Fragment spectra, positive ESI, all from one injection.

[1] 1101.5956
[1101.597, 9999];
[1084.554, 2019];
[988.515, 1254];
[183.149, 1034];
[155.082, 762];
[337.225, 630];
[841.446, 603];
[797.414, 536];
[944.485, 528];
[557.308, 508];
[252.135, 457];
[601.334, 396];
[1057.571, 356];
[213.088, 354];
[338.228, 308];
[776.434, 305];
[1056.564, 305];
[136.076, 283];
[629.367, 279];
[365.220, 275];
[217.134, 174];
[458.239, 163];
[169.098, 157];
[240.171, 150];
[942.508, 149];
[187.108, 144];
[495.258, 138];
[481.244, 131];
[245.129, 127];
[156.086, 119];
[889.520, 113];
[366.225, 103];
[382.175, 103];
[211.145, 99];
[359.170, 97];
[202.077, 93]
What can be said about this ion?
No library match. No formula scored well. Small ions: 169.098 C8H13N2O2+, 155.082 C7H11N2O2+, 136.076 C8H10NO+. Eluted at 764 s.

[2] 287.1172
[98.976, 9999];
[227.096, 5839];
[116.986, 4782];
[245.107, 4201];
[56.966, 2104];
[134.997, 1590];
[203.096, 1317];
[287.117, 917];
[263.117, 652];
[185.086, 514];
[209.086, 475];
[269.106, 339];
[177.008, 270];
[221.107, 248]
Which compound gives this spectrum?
Reads as calcium adduct ion (CaC12H23O5+). Estimated probability 0.89. Eluted at 764 s.

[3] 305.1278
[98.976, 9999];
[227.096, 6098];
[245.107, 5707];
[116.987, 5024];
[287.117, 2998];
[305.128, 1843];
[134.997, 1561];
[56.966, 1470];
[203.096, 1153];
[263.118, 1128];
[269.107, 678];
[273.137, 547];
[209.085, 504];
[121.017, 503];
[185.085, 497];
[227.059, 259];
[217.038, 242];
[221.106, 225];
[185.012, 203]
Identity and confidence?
Reads as calcium adduct ion (CaC12H25O6+). Estimated probability 0.80. Eluted at 765 s.

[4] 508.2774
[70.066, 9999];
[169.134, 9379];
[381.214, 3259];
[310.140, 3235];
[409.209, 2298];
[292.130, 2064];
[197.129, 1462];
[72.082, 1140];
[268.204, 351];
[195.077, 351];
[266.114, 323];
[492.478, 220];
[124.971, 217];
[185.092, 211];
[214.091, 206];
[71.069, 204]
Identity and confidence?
Ion C24H38N5O7+, likely [M+H]+ of C24H37N5O7; structure open. Estimated probability 0.76. Eluted at 765 s.
Annotated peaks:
- 409.209: C19H29N4O6+ (C5H9NO lost)
- 381.214: C18H29N4O5+
- 310.140: C14H20N3O5+
- 292.130: C14H18N3O4+
- 197.129: C10H17N2O2+
- 169.134: C9H17N2O+
- 72.082: C4H10N+
- 70.066: C4H8N+

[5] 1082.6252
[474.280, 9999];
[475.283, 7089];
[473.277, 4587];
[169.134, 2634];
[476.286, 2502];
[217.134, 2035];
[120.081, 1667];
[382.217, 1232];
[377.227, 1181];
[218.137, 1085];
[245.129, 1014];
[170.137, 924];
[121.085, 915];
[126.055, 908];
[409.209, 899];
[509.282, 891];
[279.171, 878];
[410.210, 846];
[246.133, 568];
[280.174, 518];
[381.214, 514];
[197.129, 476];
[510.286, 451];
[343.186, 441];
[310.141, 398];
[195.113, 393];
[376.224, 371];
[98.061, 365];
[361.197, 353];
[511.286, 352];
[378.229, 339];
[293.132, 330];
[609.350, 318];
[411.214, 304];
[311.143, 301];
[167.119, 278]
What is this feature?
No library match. No formula scored well. Small ions: 169.134 C9H17N2O+, 126.055 C6H8NO2+, 120.081 C8H10N+. Commonly read as 120.081 (phenylalanine immonium), though other structures fit. Eluted at 765 s.

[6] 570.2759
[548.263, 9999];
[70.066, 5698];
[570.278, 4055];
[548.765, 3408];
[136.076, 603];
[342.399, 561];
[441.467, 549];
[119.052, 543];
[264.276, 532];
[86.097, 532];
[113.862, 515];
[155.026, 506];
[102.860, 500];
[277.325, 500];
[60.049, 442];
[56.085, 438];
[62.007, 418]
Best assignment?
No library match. No formula scored well. Small ions: 136.076 C8H10NO+, 86.097 C5H12N+. Eluted at 766 s.

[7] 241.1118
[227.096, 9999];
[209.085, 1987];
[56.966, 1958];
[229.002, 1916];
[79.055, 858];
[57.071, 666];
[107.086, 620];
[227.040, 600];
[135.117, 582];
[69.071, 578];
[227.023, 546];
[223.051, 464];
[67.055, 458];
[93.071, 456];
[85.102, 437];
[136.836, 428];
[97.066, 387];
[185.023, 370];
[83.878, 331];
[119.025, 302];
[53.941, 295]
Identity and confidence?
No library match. No formula scored well. Losses from the precursor: CH4O to 209.085. Small ions: 135.117 C10H15+, 107.086 C8H11+. Eluted at 770 s.

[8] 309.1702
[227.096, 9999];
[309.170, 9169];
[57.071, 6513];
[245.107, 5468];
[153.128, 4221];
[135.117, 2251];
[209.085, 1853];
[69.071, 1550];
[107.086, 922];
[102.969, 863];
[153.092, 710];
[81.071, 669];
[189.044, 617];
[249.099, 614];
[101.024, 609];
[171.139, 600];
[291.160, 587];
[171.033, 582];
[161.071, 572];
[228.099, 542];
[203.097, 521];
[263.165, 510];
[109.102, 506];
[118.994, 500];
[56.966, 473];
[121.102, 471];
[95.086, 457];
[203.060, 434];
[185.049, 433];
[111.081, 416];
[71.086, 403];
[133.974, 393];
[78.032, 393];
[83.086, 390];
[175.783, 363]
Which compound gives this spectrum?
Best ion formula, uncertain: C17H25O5+. Eluted at 772 s.

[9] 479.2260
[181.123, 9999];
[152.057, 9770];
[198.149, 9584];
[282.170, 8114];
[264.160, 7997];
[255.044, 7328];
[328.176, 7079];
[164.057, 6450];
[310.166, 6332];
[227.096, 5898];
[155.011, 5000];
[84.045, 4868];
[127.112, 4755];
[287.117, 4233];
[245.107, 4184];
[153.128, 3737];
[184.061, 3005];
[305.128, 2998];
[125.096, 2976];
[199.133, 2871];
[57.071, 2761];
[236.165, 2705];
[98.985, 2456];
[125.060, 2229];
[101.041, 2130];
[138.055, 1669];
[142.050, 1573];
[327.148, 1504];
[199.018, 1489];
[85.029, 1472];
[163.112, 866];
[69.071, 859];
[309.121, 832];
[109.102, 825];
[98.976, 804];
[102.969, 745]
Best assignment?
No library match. No formula scored well. Small ions: 164.057 C6H6N5O+, 163.112 C11H15O+, 153.128 C10H17O+, 142.050 C6H8NO3+, 138.055 C7H8NO2+, 127.112 C8H15O+, 125.096 C8H13O+, 125.060 C7H9O2+, 109.102 C8H13+, 85.029 C4H5O2+, 84.045 C4H6NO+. Commonly read as 84.045 (glutamate or glutamine fragment), though other structures fit. Eluted at 773 s.

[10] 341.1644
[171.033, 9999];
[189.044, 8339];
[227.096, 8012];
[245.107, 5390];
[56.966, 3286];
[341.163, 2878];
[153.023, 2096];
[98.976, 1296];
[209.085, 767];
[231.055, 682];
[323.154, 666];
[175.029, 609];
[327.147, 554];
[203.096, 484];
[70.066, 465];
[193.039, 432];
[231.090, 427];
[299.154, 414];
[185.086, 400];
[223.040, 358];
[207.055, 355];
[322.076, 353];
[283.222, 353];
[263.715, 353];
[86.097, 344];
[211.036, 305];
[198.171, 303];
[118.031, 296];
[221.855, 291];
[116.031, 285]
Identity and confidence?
Likely metal adduct ion. Estimated probability 0.57. Eluted at 773 s.

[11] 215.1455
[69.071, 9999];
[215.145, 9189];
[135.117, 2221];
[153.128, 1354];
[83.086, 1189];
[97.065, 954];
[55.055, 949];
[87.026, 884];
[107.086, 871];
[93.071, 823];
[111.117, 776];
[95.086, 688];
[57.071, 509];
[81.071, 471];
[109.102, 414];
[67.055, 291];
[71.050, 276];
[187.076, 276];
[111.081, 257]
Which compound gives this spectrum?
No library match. No formula scored well. Small ions: 153.128 C10H17O+, 135.117 C10H15+, 111.117 C8H15+, 107.086 C8H11+, 97.065 C6H9O+, 95.086 C7H11+, 93.071 C7H9+. Eluted at 773 s.

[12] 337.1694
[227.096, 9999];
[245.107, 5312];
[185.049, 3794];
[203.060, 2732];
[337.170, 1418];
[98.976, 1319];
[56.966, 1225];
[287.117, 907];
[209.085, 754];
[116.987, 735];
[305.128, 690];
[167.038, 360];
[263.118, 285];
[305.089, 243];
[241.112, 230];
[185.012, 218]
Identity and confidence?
Reads as calcium adduct ion (CaC17H29O4+). Estimated probability 0.76. Eluted at 774 s.

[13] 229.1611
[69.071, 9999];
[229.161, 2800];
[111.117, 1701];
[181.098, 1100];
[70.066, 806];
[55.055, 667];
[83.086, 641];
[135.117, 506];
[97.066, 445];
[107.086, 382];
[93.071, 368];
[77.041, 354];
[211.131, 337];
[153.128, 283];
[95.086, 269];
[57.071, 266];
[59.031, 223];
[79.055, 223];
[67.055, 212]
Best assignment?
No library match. No formula scored well. Small ions: 111.117 C8H15+, 83.086 C6H11+. Eluted at 775 s.

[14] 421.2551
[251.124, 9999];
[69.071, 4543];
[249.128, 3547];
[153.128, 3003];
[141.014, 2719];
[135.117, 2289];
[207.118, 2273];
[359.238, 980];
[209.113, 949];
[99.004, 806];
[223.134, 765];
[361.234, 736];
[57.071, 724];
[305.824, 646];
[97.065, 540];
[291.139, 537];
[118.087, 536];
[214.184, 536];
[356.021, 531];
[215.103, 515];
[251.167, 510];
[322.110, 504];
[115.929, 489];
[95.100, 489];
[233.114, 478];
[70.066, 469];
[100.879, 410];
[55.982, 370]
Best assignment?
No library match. No formula scored well. Small ions: 153.128 C10H17O+, 135.117 C10H15+, 118.087 C5H12NO2+, 97.065 C6H9O+. Eluted at 776 s.

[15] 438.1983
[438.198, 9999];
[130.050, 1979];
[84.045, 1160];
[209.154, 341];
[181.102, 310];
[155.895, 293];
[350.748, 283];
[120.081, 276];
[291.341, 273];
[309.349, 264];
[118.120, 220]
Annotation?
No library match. No formula scored well. Small ions: 130.050 C5H8NO3+, 120.081 C8H10N+. Eluted at 795 s.

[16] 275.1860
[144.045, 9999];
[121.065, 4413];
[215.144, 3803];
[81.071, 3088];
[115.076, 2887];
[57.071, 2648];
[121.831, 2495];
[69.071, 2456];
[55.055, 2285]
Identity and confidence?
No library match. No formula scored well. Small ions: 115.076 C6H11O2+, 81.071 C6H9+. Eluted at 810 s.

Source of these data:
Species: Pseudomonas vranovensis
MS platform: Q Exactive
Preparation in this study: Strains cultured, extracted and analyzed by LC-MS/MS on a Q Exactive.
This injection: strain: T-26
Data set: Tiny Earth JGI strains Batch 1
Accession: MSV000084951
